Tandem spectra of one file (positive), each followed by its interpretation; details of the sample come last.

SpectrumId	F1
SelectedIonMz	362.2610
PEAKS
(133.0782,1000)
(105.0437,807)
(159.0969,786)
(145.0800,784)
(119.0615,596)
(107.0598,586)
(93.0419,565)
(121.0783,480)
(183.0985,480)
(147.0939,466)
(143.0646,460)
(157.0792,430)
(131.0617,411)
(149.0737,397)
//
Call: Small ions: 107.0598 C6H7N2+. Retention time: 5.0 min.

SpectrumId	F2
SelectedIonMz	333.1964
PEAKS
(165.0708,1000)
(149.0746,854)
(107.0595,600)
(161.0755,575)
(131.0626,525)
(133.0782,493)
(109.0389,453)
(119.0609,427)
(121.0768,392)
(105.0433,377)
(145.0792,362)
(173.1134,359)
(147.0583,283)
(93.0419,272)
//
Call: Small ions: 119.0609 C7H7N2+. Retention time: 4.4 min.

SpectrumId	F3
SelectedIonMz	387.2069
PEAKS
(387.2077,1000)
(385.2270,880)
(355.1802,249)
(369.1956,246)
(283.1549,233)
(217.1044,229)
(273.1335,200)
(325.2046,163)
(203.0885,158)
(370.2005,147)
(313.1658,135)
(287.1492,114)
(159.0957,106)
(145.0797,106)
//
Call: Mass differences fit H2O to 369.1956, CH4O to 355.1802. Retention time: 4.5 min.

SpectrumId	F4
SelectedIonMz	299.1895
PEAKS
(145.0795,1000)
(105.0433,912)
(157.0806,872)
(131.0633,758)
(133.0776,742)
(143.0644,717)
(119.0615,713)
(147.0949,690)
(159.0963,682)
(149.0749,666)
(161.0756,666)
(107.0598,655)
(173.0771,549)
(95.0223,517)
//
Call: Small ions: 107.0598 C6H7N2+. Retention time: 2.8 min.

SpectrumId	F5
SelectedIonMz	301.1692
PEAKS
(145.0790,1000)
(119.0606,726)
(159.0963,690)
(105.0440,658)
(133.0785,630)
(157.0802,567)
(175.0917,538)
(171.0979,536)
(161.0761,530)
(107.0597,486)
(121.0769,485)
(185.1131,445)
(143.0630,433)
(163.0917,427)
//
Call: Small ions: 119.0606 C7H7N2+. Retention time: 3.1 min.

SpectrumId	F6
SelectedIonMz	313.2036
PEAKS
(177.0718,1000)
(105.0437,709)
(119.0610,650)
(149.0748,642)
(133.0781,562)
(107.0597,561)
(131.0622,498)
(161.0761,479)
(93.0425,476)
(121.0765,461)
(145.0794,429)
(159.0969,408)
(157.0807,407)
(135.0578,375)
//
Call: No annotation. Retention time: 4.9 min.

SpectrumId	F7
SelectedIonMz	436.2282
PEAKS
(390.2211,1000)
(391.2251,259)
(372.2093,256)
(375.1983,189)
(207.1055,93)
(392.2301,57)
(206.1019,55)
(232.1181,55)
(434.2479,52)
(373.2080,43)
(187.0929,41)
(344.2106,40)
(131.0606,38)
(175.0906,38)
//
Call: Mass differences fit CH2O2 to 390.2211. Ranked ion formulas (unconfirmed): C22H34N3O4S+ (score 0.14, explains 68%). Retention time: 0.6 min.

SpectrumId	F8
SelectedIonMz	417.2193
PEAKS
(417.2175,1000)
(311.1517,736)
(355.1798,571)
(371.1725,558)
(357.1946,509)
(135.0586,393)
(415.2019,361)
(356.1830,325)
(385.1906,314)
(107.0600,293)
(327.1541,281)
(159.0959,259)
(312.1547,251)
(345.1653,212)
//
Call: Small ions: 107.0600 C6H7N2+. Retention time: 2.9 min.

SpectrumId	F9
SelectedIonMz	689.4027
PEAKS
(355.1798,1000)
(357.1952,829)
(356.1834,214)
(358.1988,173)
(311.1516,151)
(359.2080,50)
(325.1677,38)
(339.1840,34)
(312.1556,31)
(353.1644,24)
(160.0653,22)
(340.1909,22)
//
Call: Ranked ion formulas (unconfirmed): C37H57N2O10+ (score 0.18, explains 94%). Retention time: 3.7 min.

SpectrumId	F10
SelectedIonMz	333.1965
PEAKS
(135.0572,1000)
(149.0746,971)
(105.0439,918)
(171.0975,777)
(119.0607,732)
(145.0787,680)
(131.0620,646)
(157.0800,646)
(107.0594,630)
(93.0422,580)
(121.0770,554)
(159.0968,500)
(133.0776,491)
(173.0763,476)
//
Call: Small ions: 119.0607 C7H7N2+. Retention time: 2.8 min.

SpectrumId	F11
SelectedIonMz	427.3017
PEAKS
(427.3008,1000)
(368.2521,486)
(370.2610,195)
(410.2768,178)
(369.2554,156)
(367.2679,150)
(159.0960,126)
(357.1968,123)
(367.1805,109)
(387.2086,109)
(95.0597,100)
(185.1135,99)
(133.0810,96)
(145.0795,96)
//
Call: No confident match or formula. Retention time: 3.4 min.

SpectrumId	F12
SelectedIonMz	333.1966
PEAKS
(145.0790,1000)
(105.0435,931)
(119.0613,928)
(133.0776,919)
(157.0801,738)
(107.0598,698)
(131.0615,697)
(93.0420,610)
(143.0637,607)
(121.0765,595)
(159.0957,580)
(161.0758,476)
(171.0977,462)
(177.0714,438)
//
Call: Not annotated. Retention time: 3.3 min.

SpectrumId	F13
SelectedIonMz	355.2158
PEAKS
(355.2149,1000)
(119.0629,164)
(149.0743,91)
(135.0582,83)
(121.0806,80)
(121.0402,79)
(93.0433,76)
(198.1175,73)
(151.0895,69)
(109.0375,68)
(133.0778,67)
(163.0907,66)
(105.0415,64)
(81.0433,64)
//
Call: Unknown. Retention time: 1.1 min.

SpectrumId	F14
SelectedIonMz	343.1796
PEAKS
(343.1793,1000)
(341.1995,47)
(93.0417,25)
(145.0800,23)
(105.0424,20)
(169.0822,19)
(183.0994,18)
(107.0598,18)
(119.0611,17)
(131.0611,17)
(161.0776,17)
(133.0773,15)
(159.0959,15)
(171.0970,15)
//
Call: Small ions: 107.0598 C6H7N2+. Retention time: 3.4 min.

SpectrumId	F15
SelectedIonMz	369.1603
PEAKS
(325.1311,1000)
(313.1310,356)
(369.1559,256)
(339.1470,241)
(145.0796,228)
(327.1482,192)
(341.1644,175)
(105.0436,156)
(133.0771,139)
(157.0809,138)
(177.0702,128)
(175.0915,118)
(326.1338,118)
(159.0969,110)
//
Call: Mass differences fit CO to 341.1644, C2H2O to 327.1482. Retention time: 2.7 min.

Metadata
Organism or sample type: Sarcophyton glaucum
Instrument: maXis
Strain: S. glaucum clade D
Setting: Short Drop-Off, outer slope
Material: soft coral crude extract
Latitude and longitude as deposited: 7.26 N, 134.52 E
Extract: dichloromethane-methanol (1:1)
Method: C18 reverse phase, ESI positive, maXis
Study: Sarcophyton coral samples from Palau
Tags: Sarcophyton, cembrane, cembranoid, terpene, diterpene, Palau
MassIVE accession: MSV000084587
